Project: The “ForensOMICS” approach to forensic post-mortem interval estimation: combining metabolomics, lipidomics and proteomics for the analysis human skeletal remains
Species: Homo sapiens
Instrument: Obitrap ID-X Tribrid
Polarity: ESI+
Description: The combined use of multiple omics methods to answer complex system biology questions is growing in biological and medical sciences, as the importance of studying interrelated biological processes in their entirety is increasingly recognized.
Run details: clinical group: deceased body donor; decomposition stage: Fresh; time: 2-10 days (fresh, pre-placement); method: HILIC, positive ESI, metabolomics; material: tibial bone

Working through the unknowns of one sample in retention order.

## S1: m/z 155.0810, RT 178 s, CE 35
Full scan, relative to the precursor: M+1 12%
70.0648 84 C4H8N+ (C3H3NO2 lost)
73.0759 6 C3H9N2+ (C4H2O2 lost)
82.0647 32 C5H8N+ (C2H3NO2 lost)
98.0596 10 C5H8NO+ (C2H3NO lost)
127.0859 16 C6H11N2O+ (CO lost)
155.0809 100 C7H11N2O2+ (precursor)
Identity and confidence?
[M+H]+ of C7H10N2O2; probably Cyclo-prolylglycine, O=C1NCC(=O)N2CCCC12 or a near isomer. Likely class: Carboxylic acids and derivatives.
Chance of each structure for C7H10N2O2 [M+H]+: Cyclo-prolylglycine, O=C1NCC(=O)N2CCCC12 87%; other 13%

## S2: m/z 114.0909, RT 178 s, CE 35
55.0540 21 C4H7+ (C2H5NO lost)
68.0492 23 C4H6N+ (C2H6O lost)
82.9789 12
83.0524 12
86.0597 20 C4H8NO+ (C2H4 lost)
92.0236 12
114.0909 100 C6H12NO+ (precursor)
What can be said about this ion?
Likely formula C6H11NO ([M+H]+, ion C6H12NO+).
Chance of each structure for C6H11NO [M+H]+: 2-ethoxy-N-methylprop-2-en-1-imine, C=C(C=NC)OCC 9%; 1-Ethyl-2-pyrrolidinone, CCN1CCCC1=O 4%; other 87%

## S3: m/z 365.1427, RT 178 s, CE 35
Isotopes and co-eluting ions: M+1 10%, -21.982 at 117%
70.9555 5
134.1076 6 C10H14+•
157.8318 6
162.0505 7 C4H8N3O4+
180.0123 6
205.0556 13 C5H9N4O5+ (C9H13NaO lost)
359.2798 9
365.1430 100 C14H22N4NaO6+ (precursor)
Identity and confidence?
Likely formula C14H22N4O6 ([M+Na]+, ion C14H22N4NaO6+). Another ion of the same compound would help confirm this.

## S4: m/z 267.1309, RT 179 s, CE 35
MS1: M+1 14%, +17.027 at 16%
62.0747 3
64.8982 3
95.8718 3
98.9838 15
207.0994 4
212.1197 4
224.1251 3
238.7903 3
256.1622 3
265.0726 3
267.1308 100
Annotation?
Tentative composition C11H20N2NaO4+. This scan alone may not settle the call.

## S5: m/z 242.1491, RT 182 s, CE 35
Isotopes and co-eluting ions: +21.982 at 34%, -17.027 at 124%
60.0029 7
81.9704 7
84.0440 58 C4H6NO+ (C7H14N2O2 lost)
86.0960 100 C5H12N+ (C6H8N2O3 lost)
96.9135 8
98.8574 8
197.1276 67 C10H17N2O2+ (CH3NO lost)
200.9720 9
Best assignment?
[M+H]+ of C11H19N3O3; a weak lead is CC(C)CC1NC(=O)C(CCC(N)=O)NC1=O or something close to it. Likely class: Carboxylic acids and derivatives.
Chance of each structure for C11H19N3O3 [M+H]+: CC(C)CC1NC(=O)C(CCC(N)=O)NC1=O 61%; other 39%

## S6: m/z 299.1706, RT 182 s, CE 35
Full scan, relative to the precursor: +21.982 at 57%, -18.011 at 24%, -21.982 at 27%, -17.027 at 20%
58.0449 16
65.0529 15
72.0805 25 C4H10N+
89.0592 85 C4H9O2+
105.9025 16
120.8523 20
126.0544 22 C6H8NO2+ (C7H15N3O2 lost)
133.0856 43 C6H13O3+ (C7H10N4O lost)
144.0650 100 C6H10NO3+ (C7H13N3O lost)
182.1457 17
186.8484 19
201.9215 17
282.2792 41
283.1736 24
Which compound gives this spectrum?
Likely formula C13H22N4O4 ([M+H]+, ion C13H23N4O4+). Likely class: Carboxylic acids and derivatives. This scan alone may not settle the call.

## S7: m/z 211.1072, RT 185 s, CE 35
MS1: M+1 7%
54.9190 2
58.0648 2
68.0491 7 C4H6N+ (C6H9NO3 lost)
70.0647 44 C4H8N+ (C6H7NO3 lost)
86.0596 33 C4H8NO+ (C6H7NO2 lost)
98.0595 28 C5H8NO+ (C5H7NO2 lost)
114.0543 20 C5H8NO2+ (C5H7NO lost)
211.1069 100 C10H15N2O3+ (precursor)
What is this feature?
[M+H]+ of C10H14N2O3; a weak lead is Cyclic-Pro-hyp, O=C1C2CC(O)CN2C(=O)C2CCCN12 or something close to it. Likely class: Carboxylic acids and derivatives.
Chance of each structure for C10H14N2O3 [M+H]+: Cyclic-Pro-hyp, O=C1C2CC(O)CN2C(=O)C2CCCN12 60%; other 40%

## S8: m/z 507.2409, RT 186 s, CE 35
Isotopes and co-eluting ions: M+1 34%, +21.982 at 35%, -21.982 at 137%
85.0025 4
93.9044 4
94.9973 4
124.8524 4
125.8833 4
144.1376 4
222.9987 4
265.1149 100 C11H18N2NaO4+
305.2921 4
306.1413 4 C13H21N3NaO4+
Annotation?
Tentative composition C22H36N4NaO8+. This scan alone may not settle the call.
